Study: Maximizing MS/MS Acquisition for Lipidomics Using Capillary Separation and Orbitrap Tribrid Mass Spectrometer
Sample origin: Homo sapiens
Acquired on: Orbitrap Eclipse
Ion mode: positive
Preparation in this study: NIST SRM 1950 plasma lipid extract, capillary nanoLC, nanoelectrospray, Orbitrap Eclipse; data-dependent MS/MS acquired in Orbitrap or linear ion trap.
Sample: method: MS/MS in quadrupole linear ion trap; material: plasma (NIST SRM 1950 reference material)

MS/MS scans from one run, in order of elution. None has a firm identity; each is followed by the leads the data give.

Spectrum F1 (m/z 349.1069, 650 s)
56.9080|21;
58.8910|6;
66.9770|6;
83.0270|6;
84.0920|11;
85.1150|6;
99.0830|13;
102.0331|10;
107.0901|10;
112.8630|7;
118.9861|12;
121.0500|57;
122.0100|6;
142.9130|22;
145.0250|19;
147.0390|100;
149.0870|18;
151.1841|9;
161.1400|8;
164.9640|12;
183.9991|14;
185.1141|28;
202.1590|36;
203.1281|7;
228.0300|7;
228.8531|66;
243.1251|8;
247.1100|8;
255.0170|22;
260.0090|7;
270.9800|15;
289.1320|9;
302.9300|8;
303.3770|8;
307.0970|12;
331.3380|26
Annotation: Best ion formula, uncertain: C21H17O5+.

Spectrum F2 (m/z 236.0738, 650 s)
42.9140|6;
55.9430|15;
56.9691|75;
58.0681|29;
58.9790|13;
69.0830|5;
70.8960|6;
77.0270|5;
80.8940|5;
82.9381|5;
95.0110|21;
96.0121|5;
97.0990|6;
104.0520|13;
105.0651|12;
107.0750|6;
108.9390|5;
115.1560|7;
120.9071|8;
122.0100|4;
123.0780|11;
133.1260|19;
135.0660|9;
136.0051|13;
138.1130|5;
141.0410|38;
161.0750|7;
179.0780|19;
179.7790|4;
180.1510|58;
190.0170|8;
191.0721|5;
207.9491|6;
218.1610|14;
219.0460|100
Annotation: Mass differences fit NH3 to 219.0460. No confident formula. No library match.

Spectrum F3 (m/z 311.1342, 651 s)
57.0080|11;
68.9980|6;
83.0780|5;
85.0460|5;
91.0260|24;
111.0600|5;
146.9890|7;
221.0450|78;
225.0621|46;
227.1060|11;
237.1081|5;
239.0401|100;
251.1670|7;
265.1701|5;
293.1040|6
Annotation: Likely siloxane background ion. A better scan would help confirm this. (p = 0.93)

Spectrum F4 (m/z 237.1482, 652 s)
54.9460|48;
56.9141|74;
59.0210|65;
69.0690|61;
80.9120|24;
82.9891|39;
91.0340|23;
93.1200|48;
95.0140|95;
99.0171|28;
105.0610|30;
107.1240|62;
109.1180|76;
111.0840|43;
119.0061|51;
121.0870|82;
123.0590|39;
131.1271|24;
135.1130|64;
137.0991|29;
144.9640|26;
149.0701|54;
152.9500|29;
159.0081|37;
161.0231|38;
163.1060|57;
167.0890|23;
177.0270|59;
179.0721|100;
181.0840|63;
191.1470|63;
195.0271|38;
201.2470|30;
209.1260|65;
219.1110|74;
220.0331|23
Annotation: Best ion formula, uncertain: C14H21O3+. A better scan would help confirm this. Some main peaks are unassigned, so the spectrum may be mixed.

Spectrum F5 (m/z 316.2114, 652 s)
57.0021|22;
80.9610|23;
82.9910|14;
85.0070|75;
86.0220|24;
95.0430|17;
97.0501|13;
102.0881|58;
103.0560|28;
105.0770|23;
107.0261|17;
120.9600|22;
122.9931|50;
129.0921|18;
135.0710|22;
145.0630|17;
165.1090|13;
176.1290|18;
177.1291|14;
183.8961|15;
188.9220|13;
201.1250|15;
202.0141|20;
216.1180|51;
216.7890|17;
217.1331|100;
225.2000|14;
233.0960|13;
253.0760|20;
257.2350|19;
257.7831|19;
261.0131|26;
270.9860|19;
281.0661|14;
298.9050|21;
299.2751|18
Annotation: The ion is C16H30NO5+. A better scan would help confirm this. Some main peaks are unassigned, so the spectrum may be mixed.

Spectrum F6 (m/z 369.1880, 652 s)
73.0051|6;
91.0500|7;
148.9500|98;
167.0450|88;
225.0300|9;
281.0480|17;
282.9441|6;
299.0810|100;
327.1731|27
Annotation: Likely siloxane background ion. A better scan would help confirm this. (p = 0.93)

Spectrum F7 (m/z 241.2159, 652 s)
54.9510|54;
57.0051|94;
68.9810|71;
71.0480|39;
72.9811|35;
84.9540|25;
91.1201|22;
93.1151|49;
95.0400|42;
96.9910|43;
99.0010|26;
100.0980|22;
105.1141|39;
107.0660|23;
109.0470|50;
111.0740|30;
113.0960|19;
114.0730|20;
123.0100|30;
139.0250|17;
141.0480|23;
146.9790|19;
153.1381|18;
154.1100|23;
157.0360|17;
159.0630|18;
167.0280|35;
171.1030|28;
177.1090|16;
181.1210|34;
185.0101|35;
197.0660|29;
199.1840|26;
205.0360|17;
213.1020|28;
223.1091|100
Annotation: No confident formula. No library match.

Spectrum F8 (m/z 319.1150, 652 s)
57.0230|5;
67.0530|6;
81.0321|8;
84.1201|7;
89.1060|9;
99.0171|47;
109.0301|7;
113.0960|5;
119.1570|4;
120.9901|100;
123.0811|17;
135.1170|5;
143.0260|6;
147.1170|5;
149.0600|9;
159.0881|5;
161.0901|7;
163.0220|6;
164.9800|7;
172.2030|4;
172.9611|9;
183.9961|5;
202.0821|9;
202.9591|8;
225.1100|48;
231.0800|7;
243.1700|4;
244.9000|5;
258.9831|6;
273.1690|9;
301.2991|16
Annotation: Best ion formula, uncertain: C15H20NaO6+. (p = 0.85).
Peak formulas, by exact mass: 113.0960 C7H13O+; 120.9901 C4H2NaO3+; 123.0811 C8H11O+; 135.1170 C10H15+; 147.1170 C11H15+; 149.0600 C9H9O2+

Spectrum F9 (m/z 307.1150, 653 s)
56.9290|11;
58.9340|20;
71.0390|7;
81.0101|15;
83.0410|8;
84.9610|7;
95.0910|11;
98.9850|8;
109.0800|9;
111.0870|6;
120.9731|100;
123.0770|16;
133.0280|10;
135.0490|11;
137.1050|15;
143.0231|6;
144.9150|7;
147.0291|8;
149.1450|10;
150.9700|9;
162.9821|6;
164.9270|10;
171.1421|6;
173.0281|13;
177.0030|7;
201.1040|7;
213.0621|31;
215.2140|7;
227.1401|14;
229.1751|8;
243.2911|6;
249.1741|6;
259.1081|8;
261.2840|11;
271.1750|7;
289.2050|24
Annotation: Best ion formula, uncertain: C14H20NaO6+. This ion alone may not settle the call. Some main peaks are unassigned, so the spectrum may be mixed.

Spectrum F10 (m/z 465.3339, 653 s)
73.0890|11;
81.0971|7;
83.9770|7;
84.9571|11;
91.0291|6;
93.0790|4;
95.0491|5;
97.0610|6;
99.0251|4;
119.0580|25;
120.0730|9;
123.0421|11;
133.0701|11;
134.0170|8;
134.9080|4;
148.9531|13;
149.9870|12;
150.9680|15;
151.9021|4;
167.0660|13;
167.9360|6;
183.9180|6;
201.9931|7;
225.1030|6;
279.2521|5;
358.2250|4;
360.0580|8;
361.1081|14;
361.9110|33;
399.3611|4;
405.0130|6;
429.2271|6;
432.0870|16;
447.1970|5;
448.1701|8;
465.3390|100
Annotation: No confident formula. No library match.

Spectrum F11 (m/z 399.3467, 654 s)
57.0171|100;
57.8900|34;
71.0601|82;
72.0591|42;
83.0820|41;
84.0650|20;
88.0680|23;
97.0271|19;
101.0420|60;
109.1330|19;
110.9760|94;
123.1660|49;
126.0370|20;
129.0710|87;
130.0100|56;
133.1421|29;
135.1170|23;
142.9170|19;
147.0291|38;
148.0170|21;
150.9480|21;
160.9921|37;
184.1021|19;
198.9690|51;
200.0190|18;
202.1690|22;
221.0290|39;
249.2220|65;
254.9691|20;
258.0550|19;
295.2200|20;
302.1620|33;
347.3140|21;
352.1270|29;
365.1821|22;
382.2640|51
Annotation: No confident formula. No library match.

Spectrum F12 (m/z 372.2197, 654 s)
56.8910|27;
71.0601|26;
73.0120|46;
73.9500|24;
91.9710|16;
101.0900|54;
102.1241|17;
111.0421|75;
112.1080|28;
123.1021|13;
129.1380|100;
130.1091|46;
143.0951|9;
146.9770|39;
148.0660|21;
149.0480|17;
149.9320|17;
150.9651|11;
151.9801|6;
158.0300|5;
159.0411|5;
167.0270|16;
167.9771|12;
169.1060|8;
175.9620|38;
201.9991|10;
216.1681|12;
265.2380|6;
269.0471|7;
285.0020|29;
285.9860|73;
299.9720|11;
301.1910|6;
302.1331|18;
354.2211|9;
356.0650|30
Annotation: No confident formula. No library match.

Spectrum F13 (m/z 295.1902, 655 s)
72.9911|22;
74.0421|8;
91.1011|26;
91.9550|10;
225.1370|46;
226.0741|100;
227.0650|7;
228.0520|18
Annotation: Best ion formula, uncertain: C17H27O4+. Some main peaks are unassigned, so the spectrum may be mixed.

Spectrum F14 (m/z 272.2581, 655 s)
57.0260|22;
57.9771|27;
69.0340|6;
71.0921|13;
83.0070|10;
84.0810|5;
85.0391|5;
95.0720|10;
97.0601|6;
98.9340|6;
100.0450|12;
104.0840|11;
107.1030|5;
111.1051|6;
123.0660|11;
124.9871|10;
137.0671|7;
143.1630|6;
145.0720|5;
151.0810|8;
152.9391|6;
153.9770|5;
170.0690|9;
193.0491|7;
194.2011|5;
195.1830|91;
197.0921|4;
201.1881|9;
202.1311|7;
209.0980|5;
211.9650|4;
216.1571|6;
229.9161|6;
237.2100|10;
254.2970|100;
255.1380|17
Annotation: Best ion formula, uncertain: C16H34NO2+. Some main peaks are unassigned, so the spectrum may be mixed.

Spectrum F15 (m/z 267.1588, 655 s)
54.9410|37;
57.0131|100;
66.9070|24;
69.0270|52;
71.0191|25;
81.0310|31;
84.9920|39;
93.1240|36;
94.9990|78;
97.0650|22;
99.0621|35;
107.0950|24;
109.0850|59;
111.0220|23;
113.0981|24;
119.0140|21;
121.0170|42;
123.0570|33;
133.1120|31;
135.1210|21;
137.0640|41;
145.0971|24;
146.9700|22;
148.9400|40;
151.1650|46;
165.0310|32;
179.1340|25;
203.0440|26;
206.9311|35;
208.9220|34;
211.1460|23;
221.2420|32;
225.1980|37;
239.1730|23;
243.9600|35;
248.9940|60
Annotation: No confident formula. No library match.

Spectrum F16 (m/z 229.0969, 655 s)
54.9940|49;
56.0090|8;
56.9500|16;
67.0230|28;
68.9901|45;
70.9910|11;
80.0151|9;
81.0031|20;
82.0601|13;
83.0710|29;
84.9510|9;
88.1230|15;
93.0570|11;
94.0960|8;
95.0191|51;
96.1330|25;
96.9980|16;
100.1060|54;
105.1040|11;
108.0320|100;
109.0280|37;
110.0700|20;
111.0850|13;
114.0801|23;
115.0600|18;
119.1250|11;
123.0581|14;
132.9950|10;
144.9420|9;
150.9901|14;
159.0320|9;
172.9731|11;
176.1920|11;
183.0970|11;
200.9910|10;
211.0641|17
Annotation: No confident formula. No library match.
